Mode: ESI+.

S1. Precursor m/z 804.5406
184.074:7 = C5H15NO4P+ / 211.134:4 / 261.222:3 / 279.235:5
301.141:9 = C11H26O7P+ / 341.304:7 = C21H41O3+ / 413.269:100 / 414.272:28
415.277:10 / 603.536:14 = C39H71O4+ / 604.541:5 / 605.555:3
606.546:6 = C38H72NO4+ (C4H7O7P lost) / 619.532:35 = C39H71O5+ (C3H8NO6P lost) / 620.536:14 / 621.549:8 = C39H73O5+ (C3H6NO6P lost)
Best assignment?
Probably PS 36:2;O, C42H78NO11P, as [M+H]+. RT = 9.7 min

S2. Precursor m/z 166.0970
83.060:12 = C4H7N2+ (C4H5NO lost) / 107.062:11 / 120.088:4 / 122.080:4
123.090:7 / 124.087:100 = C6H10N3+ (C2H2O lost) / 125.088:15 / 126.074:7
135.090:4 / 148.086:12 / 149.079:7
Annotation?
C8H12N3O+; most likely C8H11N3O as [M+H]+. No structure assigned. This scan alone may not settle the call. RT = 13.1 min

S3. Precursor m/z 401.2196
123.009:40 / 133.969:5 / 141.017:64 = C6H5O4+ / 142.023:5
150.971:4 / 151.003:49 / 152.006:4 / 159.028:6 = C6H7O5+
163.076:5 = C10H11O2+ / 169.014:100 = C7H5O5+ / 170.016:5 / 178.999:7
187.025:24 = C7H7O6+ / 197.010:22 / 225.075:4 / 283.267:5
373.963:4 / 399.311:80
Annotation?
C20H33O8+; most likely C20H32O8 as [M+H]+. No structure assigned. Likely class: Carboxylic acids and derivatives. RT = 7.7 min

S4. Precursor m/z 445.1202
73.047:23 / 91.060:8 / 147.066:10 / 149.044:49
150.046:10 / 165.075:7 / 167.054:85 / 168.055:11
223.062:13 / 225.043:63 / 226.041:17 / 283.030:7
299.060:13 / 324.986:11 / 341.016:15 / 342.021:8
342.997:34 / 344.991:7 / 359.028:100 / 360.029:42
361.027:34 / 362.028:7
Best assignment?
Reads as siloxane background ion. RT = 10.0 min

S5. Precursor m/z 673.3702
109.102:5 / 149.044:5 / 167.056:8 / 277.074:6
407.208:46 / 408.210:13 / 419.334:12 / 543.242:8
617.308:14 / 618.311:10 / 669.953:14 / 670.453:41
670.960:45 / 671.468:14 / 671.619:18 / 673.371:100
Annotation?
Precursor loses C4H8 to 617.308. Fragments with one fitting formula: 109.102 C8H13+. RT = 9.3 min

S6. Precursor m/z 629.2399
139.072:1 / 171.011:2 / 189.015:3 = C8H6NaO4+ / 243.100:2 = C13H16NaO3+
261.111:35 / 262.114:4 / 263.120:1 / 287.089:5 = C14H16NaO5+
325.201:2 / 409.128:34 / 410.133:10 / 411.134:2
507.202:15 / 508.205:5 / 629.239:100 = C34H38NaO10+ (precursor)
What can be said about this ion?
Ion formula probably C34H38NaO10+. RT = 8.2 min

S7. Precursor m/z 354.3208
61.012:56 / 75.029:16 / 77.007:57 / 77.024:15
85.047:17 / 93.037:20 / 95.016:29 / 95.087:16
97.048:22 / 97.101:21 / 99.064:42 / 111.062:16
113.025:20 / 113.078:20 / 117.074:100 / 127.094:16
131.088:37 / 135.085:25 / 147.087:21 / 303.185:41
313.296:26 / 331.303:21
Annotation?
Fragments with one fitting formula: 97.101 C7H13+, 77.024 C2H5O3+. RT = 8.2 min

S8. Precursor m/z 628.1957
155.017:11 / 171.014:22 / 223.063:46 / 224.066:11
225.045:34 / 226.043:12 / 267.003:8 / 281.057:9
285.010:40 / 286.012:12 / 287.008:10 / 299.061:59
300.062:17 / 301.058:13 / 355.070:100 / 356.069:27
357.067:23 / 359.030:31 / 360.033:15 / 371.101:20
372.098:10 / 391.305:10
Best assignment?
Reads as siloxane background ion. RT = 9.5 min

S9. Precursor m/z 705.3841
135.117:2 = C10H15+ / 305.083:2 = C10H18NaO9+ / 361.162:18 / 362.165:2
384.337:2 / 385.319:2 / 407.296:2 = C28H39O2+ / 447.200:6
476.241:11 / 477.246:5 / 575.260:3 / 605.550:11
606.555:3 / 631.321:3 / 649.319:7 = C32H50NaO12+ (C4H8 lost) / 650.326:5 = C32H51NaO12+•
702.445:5 / 702.947:5 / 703.476:7 / 705.386:100 = C36H58NaO12+ (precursor)
What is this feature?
Ion formula probably C36H58NaO12+. RT = 9.5 min

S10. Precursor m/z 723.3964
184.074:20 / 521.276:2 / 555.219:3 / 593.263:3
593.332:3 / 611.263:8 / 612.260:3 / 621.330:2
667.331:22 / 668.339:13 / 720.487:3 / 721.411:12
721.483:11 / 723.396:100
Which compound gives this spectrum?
Candidate ion formulas, none certain: C38H59O13+ 0.15. Precursor loses C4H8 to 667.331. RT = 9.8 min

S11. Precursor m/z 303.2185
71.014:23 = C3H3O2+ / 89.024:100 = C3H5O3+ / 90.028:5 / 99.008:10 = C4H3O3+
145.086:24 = C7H13O3+ (C9H18O2 lost) / 155.070:4
Identity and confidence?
[M+H]+ of C16H30O5; best candidate, uncertain: dibutyl 2-butoxybutanedioate, CCCCOC(=O)CC(OCCCC)C(=O)OCCCC. RT = 7.9 min.
Structure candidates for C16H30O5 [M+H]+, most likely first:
  dibutyl 2-butoxybutanedioate, CCCCOC(=O)CC(OCCCC)C(=O)OCCCC (0.58)
  bis(2-methylpropyl) 2-(2-methylpropoxy)butanedioate, CC(C)COC(=O)CC(OCC(C)C)C(=O)OCC(C)C (0.09)
  something else (0.33)

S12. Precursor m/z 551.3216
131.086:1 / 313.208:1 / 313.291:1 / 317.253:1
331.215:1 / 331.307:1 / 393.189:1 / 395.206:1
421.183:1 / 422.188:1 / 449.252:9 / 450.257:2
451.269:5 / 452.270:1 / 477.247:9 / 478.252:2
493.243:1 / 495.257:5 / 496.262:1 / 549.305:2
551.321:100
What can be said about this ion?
Precursor loses C4H8 to 495.257. Fragments with one fitting formula: 131.086 C10H11+. RT = 8.9 min

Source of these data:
MS platform: maXis
Study design: Untargeted LC-MS/MS metabolomics of human fecal samples extracted with methanol.
Run type: blank
Method: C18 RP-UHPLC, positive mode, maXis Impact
Dataset: DDW fecal samples
Keywords: human, fecal
